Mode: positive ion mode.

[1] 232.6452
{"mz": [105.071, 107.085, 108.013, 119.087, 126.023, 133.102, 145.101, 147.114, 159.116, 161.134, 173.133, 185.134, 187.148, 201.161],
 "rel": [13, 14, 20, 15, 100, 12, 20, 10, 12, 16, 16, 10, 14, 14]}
No confident formula. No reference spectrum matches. It comes off at 267 s.

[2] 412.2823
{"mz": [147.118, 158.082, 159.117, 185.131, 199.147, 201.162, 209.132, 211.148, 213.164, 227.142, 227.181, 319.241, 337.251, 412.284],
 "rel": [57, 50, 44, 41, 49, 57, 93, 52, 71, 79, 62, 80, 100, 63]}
Likely formula C26H41NO5 ([M+H-2H2O]+, ion C26H38NO3+). Class: Steroids and steroid derivatives. It comes off at 280 s.
Peak formulas, by exact mass: 147.118 = C11H15+; 159.117 = C12H15+; 185.131 = C14H17+; 199.147 = C15H19+; 201.162 = C15H21+; 209.132 = C16H17+; 211.148 = C16H19+; 213.164 = C16H21+ (C10H17NO3 lost); 227.142 = C16H19O+ (C10H19NO2 lost); 319.241 = C24H31+ (C2H7NO3 lost); 337.251 = C24H33O+ (C2H5NO2 lost); 412.284 = precursor

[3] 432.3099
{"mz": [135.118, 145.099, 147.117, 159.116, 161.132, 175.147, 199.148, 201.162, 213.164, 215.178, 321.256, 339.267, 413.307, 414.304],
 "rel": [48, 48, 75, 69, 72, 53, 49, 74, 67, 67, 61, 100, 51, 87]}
Likely Glycoursodeoxycholic acid, CC(CCC(=O)NCC(=O)O)C1CCC2C3C(O)CC4CC(O)CCC4(C)C3CCC12C or a close isomer (C26H43NO5, [M+H-H2O]+). It comes off at 268 s.
Possible structures (probability): 0.18 Glycoursodeoxycholic acid, CC(CCC(=O)NCC(=O)O)C1CCC2C3C(O)CC4CC(O)CCC4(C)C3CCC12C as [M+H-H2O]+; 0.06 CC(CCC(=O)NCC(=O)O)C1CCC2C3CC=C4CC(O)CCC4(C)C3CCC12C as [M+H]+; 0.04 Glycohyodeoxycholic acid, CC(CCC(=O)NCC(=O)O)C1CCC2C3CC(O)C4CC(O)CCC4(C)C3CCC12C as [M+H-H2O]+; 0.72 something else
Peak formulas, by exact mass: 135.118 = C10H15+; 147.117 = C11H15+; 159.116 = C12H15+; 161.132 = C12H17+; 175.147 = C13H19+; 199.148 = C15H19+; 213.164 = C16H21+; 215.178 = C16H23+; 321.256 = C24H33+ (C2H9NO4 lost); 339.267 = C24H35O+ (C2H7NO3 lost)

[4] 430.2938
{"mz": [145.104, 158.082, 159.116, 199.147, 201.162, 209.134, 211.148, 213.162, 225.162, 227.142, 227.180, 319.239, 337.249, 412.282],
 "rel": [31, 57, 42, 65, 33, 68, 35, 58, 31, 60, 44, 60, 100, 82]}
The ion is C26H40NO4+. It comes off at 281 s.
Peak formulas, by exact mass: 158.082 = C7H12NO3+; 159.116 = C12H15+; 199.147 = C15H19+; 201.162 = C15H21+; 209.134 = C16H17+; 211.148 = C16H19+; 213.162 = C16H21+; 225.162 = C17H21+; 227.142 = C16H19O+; 227.180 = C17H23+; 412.282 = C26H38NO3+ (H2O lost)

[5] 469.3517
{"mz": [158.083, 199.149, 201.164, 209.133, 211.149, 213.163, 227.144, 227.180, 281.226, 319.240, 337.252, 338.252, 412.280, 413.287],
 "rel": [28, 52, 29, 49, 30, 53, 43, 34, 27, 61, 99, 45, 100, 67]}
Best ion formula, uncertain: C27H49O6+. It comes off at 271 s.
Possible structures for C27H48O6 [M+H]+ (probability): 0.37 Scymnol, CC(CCC(O)C(CO)CO)C1CCC2C3C(O)CC4CC(O)CCC4(C)C3CC(O)C12C; 0.63 something else
Peak formulas, by exact mass: 199.149 = C15H19+; 201.164 = C15H21+; 209.133 = C16H17+; 211.149 = C16H19+; 213.163 = C16H21+; 227.144 = C16H19O+; 227.180 = C17H23+; 337.252 = C24H33O+ (C3H16O5 lost); 413.287 = C23H41O6+ (C4H8 lost)

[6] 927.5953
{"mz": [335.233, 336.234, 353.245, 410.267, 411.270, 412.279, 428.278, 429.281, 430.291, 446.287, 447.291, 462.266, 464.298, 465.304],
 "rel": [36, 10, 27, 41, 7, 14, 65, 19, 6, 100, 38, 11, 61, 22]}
Best ion formula, uncertain: C52H83N2O12+. It comes off at 258 s.
Peak formulas, by exact mass: 335.233 = C19H31N2O3+; 410.267 = C26H36NO3+; 428.278 = C26H38NO4+

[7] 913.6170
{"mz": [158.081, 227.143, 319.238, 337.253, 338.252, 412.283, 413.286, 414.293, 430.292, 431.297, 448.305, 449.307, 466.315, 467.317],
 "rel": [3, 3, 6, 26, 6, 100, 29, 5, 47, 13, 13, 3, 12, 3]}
[M+H]+ of C52H84N2O11; best candidate, uncertain: CC(CCC(=O)NCC(=O)OC1CCC2(C)C(C1)CC(O)C1C2CC(O)C2(C)C(C(C)CCC(=O)NCC(=O)O)CCC12)C1CCC2C3C(O)CC4CC(O)CCC4(C)C3CC(O)C12C. It comes off at 282 s.
Possible structures for C52H84N2O11 [M+H]+ (probability): 0.52 CC(CCC(=O)NCC(=O)OC1CCC2(C)C(C1)CC(O)C1C2CC(O)C2(C)C(C(C)CCC(=O)NCC(=O)O)CCC12)C1CCC2C3C(O)CC4CC(O)CCC4(C)C3CC(O)C12C; 0.48 something else
Peak formulas, by exact mass: 319.238 = C19H31N2O2+; 337.253 = C24H33O+; 338.252 = C16H36NO6+; 412.283 = C26H38NO3+; 448.305 = C26H42NO5+; 466.315 = C26H44NO6+

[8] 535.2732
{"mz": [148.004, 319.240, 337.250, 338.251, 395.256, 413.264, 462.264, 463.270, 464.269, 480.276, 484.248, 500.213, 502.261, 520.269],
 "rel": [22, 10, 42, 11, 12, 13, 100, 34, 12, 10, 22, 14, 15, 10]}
Best ion formula, uncertain: C27H44NaO7S+. This ion alone may not settle the call. It comes off at 253 s.
Peak formulas, by exact mass: 413.264 = C24H38NaO4+ (C3H6O3S lost)

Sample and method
Source given for the study: animalia
Acquired on: maXis
Preparation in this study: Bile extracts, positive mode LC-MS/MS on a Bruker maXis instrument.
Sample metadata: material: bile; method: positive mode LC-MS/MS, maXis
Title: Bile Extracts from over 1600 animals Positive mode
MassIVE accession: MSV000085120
